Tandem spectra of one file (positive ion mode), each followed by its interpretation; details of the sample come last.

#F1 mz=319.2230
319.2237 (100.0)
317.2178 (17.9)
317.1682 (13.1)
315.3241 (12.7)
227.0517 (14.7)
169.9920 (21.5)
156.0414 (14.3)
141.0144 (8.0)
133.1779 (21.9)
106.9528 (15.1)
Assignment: Ion formula probably C18H32NaO3+. This ion alone may not settle the call. Some main peaks are unassigned, so the spectrum may be mixed. RT = 6.8 min

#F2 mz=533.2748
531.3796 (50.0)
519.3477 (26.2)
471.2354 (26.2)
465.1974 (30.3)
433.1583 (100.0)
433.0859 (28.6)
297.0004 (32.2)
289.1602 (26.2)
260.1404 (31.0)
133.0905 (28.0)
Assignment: Ion formula probably C35H37N2O3+. This scan alone may not settle the call. RT = 7.5 min

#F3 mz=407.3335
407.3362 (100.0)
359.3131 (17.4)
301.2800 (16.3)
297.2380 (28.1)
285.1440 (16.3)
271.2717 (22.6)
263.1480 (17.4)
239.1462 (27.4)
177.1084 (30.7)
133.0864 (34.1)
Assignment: Ion formula probably C22H47O6+. This scan alone may not settle the call. Some main peaks are unassigned, so the spectrum may be mixed. RT = 7.1 min

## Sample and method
Sample origin: Homo sapiens
Acquired on: maXis
Sample metadata: material: skin swab; clinical group: healthy; extract: ethanol-water (1:1); method: electrospray ionization (positive), C18 reverse phase, maXis Impact
Study: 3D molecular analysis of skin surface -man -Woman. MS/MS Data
